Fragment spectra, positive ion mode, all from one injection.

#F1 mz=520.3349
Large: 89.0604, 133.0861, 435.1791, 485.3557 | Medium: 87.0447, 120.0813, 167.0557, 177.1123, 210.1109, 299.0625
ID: [M+NH4]+ of C22H46O12, probably undecaethylene glycol, OCCOCCOCCOCCOCCOCCOCCOCCOCCOCCOCCO. Likely class: Organooxygen compounds. (p = 0.83). Observed at 7.9 min.
Ranked candidates for C22H46O12 [M+NH4]+: undecaethylene glycol, OCCOCCOCCOCCOCCOCCOCCOCCOCCOCCOCCO (83%) | CCOC(O)COCCOCCOCCOCCOCCOCCOCCOCCOCCO (5%) | something else (12%)
Peak formulas, by exact mass: 177.1123: C8H17O4+ (piece *CCOCCOCCOCCO) | 167.0557: C5H11O6+ | 133.0861: C6H13O3+ (piece *CCOCCOCCO) | 89.0604: C4H9O2+ (piece *CCOCCO) | 87.0447: C4H7O2+

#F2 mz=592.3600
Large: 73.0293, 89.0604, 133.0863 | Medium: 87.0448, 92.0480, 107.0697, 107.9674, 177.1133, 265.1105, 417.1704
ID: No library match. Formula: undetermined. Fragments with one fitting formula: 89.0604 C4H9O2+, 87.0448 C4H7O2+, 73.0293 C3H5O2+. Often a marker: 89.0604 (polyethylene glycol unit); isomers are possible. Observed at 8.4 min.

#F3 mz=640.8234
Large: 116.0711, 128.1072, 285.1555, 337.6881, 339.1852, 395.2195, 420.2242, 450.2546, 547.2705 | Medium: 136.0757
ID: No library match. Formula: undetermined. Fragments with one fitting formula: 116.0711 C5H10NO2+. Observed at 8.4 min.

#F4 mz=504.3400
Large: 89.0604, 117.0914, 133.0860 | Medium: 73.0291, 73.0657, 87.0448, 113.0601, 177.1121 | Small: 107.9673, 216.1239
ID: [M+NH4]+ of C22H46O11; best candidate, uncertain: CCOCCOCCOCCOCCOCCOCCOCCOCCOCCOCCO. Likely class: Organooxygen compounds. (p = 0.60). Observed at 8.5 min.
Ranked candidates for C22H46O11 [M+NH4]+: CCOCCOCCOCCOCCOCCOCCOCCOCCOCCOCCO (60%) | something else (40%)
Peak formulas, by exact mass: 216.1239: C10H18NO4+ | 177.1121: C8H17O4+ | 133.0860: C6H13O3+ | 117.0914: C6H13O2+ | 113.0601: C6H9O2+ | 89.0604: C4H9O2+ | 87.0448: C4H7O2+ | 73.0657: C4H9O+ | 73.0291: C3H5O2+

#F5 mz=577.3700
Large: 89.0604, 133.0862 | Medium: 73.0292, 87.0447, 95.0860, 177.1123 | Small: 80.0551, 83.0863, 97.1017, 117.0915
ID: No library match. Candidate ion formulas, none certain: C28H53N2O10+ 0.33. Fragments with one fitting formula: 97.1017 C7H13+, 95.0860 C7H11+, 89.0604 C4H9O2+, 87.0447 C4H7O2+, 73.0292 C3H5O2+. Often a marker: 89.0604 (polyethylene glycol unit); isomers are possible. Observed at 8.6 min.

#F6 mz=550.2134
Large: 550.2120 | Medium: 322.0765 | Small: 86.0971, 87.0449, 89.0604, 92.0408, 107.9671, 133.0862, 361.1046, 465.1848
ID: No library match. Formula: undetermined. Fragments with one fitting formula: 89.0604 C4H9O2+, 87.0449 C4H7O2+, 86.0971 C5H12N+. Often a marker: 89.0604 (polyethylene glycol unit), 86.0971 (leucine or isoleucine immonium); isomers are possible. Observed at 8.7 min.

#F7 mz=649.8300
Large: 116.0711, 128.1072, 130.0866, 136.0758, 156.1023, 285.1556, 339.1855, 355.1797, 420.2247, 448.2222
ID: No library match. Formula: undetermined. Fragments with one fitting formula: 116.0711 C5H10NO2+. Observed at 8.7 min.

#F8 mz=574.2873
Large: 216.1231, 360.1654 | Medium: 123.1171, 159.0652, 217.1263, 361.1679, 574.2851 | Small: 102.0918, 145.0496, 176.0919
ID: Best ion formula, uncertain: C27H44NO12+. (p = 0.78). Observed at 8.8 min.
Peak formulas, by exact mass: 574.2851: precursor | 360.1654: C16H26NO8+ | 216.1231: C10H18NO4+ | 176.0919: C7H14NO4+ | 159.0652: C7H11O4+ | 123.1171: C9H15+

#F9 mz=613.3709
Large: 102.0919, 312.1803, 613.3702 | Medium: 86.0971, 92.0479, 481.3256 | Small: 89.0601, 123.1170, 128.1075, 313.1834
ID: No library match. Candidate ion formulas, none certain: C31H53N2O10+ 0.19. Fragments with one fitting formula: 128.1075 C7H14NO+, 123.1170 C9H15+, 102.0919 C5H12NO+, 89.0601 C4H9O2+, 86.0971 C5H12N+. Observed at 8.8 min.

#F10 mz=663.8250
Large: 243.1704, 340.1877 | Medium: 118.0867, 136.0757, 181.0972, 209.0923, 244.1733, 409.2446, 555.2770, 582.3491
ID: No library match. Formula: undetermined. Fragments with one fitting formula: 118.0867 C5H12NO2+. Observed at 8.8 min.

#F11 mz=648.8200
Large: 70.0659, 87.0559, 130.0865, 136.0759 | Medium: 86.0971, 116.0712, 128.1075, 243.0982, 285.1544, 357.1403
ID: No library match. Formula: undetermined. Fragments with one fitting formula: 128.1075 C7H14NO+, 116.0712 C5H10NO2+, 87.0559 C3H7N2O+, 86.0971 C5H12N+, 70.0659 C4H8N+. Often a marker: 86.0971 (leucine or isoleucine immonium), 70.0659 (proline immonium); isomers are possible. Observed at 8.9 min.

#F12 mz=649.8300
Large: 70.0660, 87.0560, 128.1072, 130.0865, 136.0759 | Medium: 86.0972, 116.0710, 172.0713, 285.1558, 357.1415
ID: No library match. Formula: undetermined. Fragments with one fitting formula: 116.0710 C5H10NO2+, 87.0560 C3H7N2O+, 86.0972 C5H12N+, 70.0660 C4H8N+. Often a marker: 86.0972 (leucine or isoleucine immonium), 70.0660 (proline immonium); isomers are possible. Observed at 8.9 min.

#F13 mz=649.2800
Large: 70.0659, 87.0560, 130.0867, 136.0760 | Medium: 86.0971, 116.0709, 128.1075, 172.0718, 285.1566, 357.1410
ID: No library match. Formula: undetermined. Fragments with one fitting formula: 172.0718 C6H10N3O3+, 116.0709 C5H10NO2+, 87.0560 C3H7N2O+, 86.0971 C5H12N+, 70.0659 C4H8N+. Often a marker: 86.0971 (leucine or isoleucine immonium), 70.0659 (proline immonium); isomers are possible. Observed at 8.9 min.

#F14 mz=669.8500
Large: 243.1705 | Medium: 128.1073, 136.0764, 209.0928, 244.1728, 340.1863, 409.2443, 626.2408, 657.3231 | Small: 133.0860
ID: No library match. Formula: undetermined. Fragments with one fitting formula: 136.0764 C8H10NO+. Observed at 8.9 min.

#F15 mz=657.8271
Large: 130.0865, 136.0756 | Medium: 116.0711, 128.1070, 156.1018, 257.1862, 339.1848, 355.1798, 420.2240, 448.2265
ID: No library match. Formula: undetermined. Fragments with one fitting formula: 116.0711 C5H10NO2+. Observed at 9.0 min.

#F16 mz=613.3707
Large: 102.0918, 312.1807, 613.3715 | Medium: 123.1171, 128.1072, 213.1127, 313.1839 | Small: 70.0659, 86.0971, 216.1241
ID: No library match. Candidate ion formulas, none certain: C31H53N2O10+ 0.24. Fragments with one fitting formula: 123.1171 C9H15+, 102.0918 C5H12NO+, 86.0971 C5H12N+, 70.0659 C4H8N+. Observed at 9.0 min.

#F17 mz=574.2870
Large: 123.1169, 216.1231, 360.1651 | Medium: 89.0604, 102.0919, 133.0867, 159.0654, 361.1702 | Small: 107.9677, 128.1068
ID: Best ion formula, uncertain: C27H44NO12+. A better scan would help confirm this. (p = 0.74). Observed at 9.1 min.
Peak formulas, by exact mass: 216.1231: C10H18NO4+ | 159.0654: C7H11O4+ | 133.0867: C6H13O3+ | 128.1068: C7H14NO+ | 123.1169: C9H15+ | 102.0919: C5H12NO+ | 89.0604: C4H9O2+

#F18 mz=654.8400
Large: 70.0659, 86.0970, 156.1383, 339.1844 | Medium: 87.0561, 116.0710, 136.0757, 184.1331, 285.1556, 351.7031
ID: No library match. Formula: undetermined. Fragments with one fitting formula: 116.0710 C5H10NO2+, 87.0561 C3H7N2O+, 86.0970 C5H12N+, 70.0659 C4H8N+. Often a marker: 86.0970 (leucine or isoleucine immonium), 70.0659 (proline immonium); isomers are possible. Observed at 9.1 min.

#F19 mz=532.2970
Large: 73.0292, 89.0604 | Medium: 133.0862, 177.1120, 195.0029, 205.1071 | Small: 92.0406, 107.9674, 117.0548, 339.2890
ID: Ion C22H46NO13+, likely [M+NH4]+ of C22H42O13; structure open. Likely class: Carboxylic acids and derivatives. (p = 0.71). Observed at 9.1 min.
Ranked candidates for C22H42O13 [M+NH4]+: O=C(O)CCOCCOCCOCCOCCOCCOCCOCCOCCOCCC(=O)O (18%) | O=COCCOCCOCCOCCOCCOCCOCCOCCOCCOCCOC=O (in silico) (9%) | O=CC(=O)OCCOCCOCCOCCOCCOCCOCCOCCOCCOCCO (in silico) (3%) | something else (70%)
Peak formulas, by exact mass: 205.1071: C9H17O5+ | 177.1120: C8H17O4+ | 133.0862: C6H13O3+ | 89.0604: C4H9O2+ | 73.0292: C3H5O2+

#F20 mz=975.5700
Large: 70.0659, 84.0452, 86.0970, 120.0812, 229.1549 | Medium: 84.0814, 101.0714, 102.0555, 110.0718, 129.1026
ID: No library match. Formula: undetermined. Fragments with one fitting formula: 120.0812 C8H10N+, 110.0718 C5H8N3+, 102.0555 C4H8NO2+, 101.0714 C4H9N2O+, 86.0970 C5H12N+, 84.0814 C5H10N+, 84.0452 C4H6NO+, 70.0659 C4H8N+. Often a marker: 120.0812 (phenylalanine immonium), 110.0718 (histidine immonium), 86.0970 (leucine or isoleucine immonium); isomers are possible. Observed at 9.2 min.

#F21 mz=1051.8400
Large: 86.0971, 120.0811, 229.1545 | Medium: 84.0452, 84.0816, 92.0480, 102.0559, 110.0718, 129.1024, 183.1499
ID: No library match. Formula: undetermined. Fragments with one fitting formula: 120.0811 C8H10N+, 110.0718 C5H8N3+, 102.0559 C4H8NO2+, 86.0971 C5H12N+, 84.0816 C5H10N+, 84.0452 C4H6NO+. Often a marker: 120.0811 (phenylalanine immonium), 110.0718 (histidine immonium), 86.0971 (leucine or isoleucine immonium); isomers are possible. Observed at 9.2 min.

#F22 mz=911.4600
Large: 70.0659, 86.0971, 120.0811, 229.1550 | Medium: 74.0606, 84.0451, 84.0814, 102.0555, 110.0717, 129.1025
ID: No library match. Formula: undetermined. Fragments with one fitting formula: 120.0811 C8H10N+, 110.0717 C5H8N3+, 102.0555 C4H8NO2+, 86.0971 C5H12N+, 84.0814 C5H10N+, 84.0451 C4H6NO+, 74.0606 C3H8NO+, 70.0659 C4H8N+. Often a marker: 120.0811 (phenylalanine immonium), 110.0717 (histidine immonium), 86.0971 (leucine or isoleucine immonium); isomers are possible. Observed at 9.2 min.

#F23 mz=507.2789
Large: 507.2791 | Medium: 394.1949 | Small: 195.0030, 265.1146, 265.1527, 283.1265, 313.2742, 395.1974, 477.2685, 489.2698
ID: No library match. Candidate ion formulas, none certain: C23H40N4NaO7+ 0.12. Observed at 9.2 min.

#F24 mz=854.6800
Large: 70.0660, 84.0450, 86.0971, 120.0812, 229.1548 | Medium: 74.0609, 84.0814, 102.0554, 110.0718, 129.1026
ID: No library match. Formula: undetermined. Fragments with one fitting formula: 120.0812 C8H10N+, 110.0718 C5H8N3+, 102.0554 C4H8NO2+, 86.0971 C5H12N+, 84.0814 C5H10N+, 84.0450 C4H6NO+, 74.0609 C3H8NO+, 70.0660 C4H8N+. Often a marker: 120.0812 (phenylalanine immonium), 110.0718 (histidine immonium), 86.0971 (leucine or isoleucine immonium); isomers are possible. Observed at 9.2 min.

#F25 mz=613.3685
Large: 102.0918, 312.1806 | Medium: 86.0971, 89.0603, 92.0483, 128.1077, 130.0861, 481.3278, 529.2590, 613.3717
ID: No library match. Formula: undetermined. Fragments with one fitting formula: 128.1077 C7H14NO+, 102.0918 C5H12NO+, 89.0603 C4H9O2+, 86.0971 C5H12N+. Observed at 9.3 min.

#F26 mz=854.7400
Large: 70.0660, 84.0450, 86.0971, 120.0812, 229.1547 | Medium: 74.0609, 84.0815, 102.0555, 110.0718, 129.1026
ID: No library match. Formula: undetermined. Fragments with one fitting formula: 120.0812 C8H10N+, 110.0718 C5H8N3+, 102.0555 C4H8NO2+, 86.0971 C5H12N+, 84.0815 C5H10N+, 84.0450 C4H6NO+, 74.0609 C3H8NO+, 70.0660 C4H8N+. Often a marker: 120.0812 (phenylalanine immonium), 110.0718 (histidine immonium), 86.0971 (leucine or isoleucine immonium); isomers are possible. Observed at 9.4 min.

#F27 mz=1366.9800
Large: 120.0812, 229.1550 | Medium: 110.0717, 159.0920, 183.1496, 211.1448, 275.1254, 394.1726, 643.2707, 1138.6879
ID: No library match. Formula: undetermined. Fragments with one fitting formula: 159.0920 C10H11N2+, 120.0812 C8H10N+, 110.0717 C5H8N3+. Often a marker: 120.0812 (phenylalanine immonium), 110.0717 (histidine immonium); isomers are possible. Observed at 9.4 min.

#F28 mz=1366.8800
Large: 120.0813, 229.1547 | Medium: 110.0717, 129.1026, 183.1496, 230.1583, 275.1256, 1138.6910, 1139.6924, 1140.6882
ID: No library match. Formula: undetermined. Fragments with one fitting formula: 120.0813 C8H10N+, 110.0717 C5H8N3+. Often a marker: 120.0813 (phenylalanine immonium), 110.0717 (histidine immonium); isomers are possible. Observed at 9.4 min.

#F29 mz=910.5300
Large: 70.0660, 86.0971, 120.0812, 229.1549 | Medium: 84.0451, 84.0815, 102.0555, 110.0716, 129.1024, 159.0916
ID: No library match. Formula: undetermined. Fragments with one fitting formula: 120.0812 C8H10N+, 110.0716 C5H8N3+, 102.0555 C4H8NO2+, 86.0971 C5H12N+, 84.0815 C5H10N+, 84.0451 C4H6NO+, 70.0660 C4H8N+. Often a marker: 120.0812 (phenylalanine immonium), 110.0716 (histidine immonium), 86.0971 (leucine or isoleucine immonium); isomers are possible. Observed at 9.4 min.

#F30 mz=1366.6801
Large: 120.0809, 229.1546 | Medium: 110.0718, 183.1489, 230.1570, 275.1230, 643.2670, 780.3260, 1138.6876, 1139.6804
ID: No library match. Formula: undetermined. Fragments with one fitting formula: 120.0809 C8H10N+, 110.0718 C5H8N3+. Often a marker: 120.0809 (phenylalanine immonium), 110.0718 (histidine immonium); isomers are possible. Observed at 9.5 min.

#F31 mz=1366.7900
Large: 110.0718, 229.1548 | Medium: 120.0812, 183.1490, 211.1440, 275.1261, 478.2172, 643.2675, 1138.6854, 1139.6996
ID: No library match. Formula: undetermined. Fragments with one fitting formula: 120.0812 C8H10N+, 110.0718 C5H8N3+. Often a marker: 120.0812 (phenylalanine immonium), 110.0718 (histidine immonium); isomers are possible. Observed at 9.5 min.

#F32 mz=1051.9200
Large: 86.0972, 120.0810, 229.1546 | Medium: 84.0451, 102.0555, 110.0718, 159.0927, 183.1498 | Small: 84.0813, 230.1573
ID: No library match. Formula: undetermined. Fragments with one fitting formula: 159.0927 C10H11N2+, 120.0810 C8H10N+, 110.0718 C5H8N3+, 102.0555 C4H8NO2+, 86.0972 C5H12N+, 84.0813 C5H10N+, 84.0451 C4H6NO+. Often a marker: 120.0810 (phenylalanine immonium), 110.0718 (histidine immonium), 86.0972 (leucine or isoleucine immonium); isomers are possible. Observed at 9.5 min.

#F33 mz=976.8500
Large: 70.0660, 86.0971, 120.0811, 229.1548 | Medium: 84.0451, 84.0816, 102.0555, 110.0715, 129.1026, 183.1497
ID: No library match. Formula: undetermined. Fragments with one fitting formula: 120.0811 C8H10N+, 110.0715 C5H8N3+, 102.0555 C4H8NO2+, 86.0971 C5H12N+, 84.0816 C5H10N+, 84.0451 C4H6NO+, 70.0660 C4H8N+. Often a marker: 120.0811 (phenylalanine immonium), 110.0715 (histidine immonium), 86.0971 (leucine or isoleucine immonium); isomers are possible. Observed at 9.5 min.

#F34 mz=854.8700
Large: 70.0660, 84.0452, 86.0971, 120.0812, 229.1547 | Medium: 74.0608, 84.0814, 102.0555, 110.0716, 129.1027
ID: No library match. Formula: undetermined. Fragments with one fitting formula: 120.0812 C8H10N+, 110.0716 C5H8N3+, 102.0555 C4H8NO2+, 86.0971 C5H12N+, 84.0814 C5H10N+, 84.0452 C4H6NO+, 74.0608 C3H8NO+, 70.0660 C4H8N+. Often a marker: 120.0812 (phenylalanine immonium), 110.0716 (histidine immonium), 86.0971 (leucine or isoleucine immonium); isomers are possible. Observed at 9.6 min.

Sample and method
Species: Nostoc punctiforme
MS platform: Q Exactive
Preparation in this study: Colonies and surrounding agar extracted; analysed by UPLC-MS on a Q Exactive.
Extract: colony and surrounding agar
Genotype: wild type
Strain: ATCC 29133 (PCC 73102)
Study: Nostoc punctiforme ATCC 29133
MassIVE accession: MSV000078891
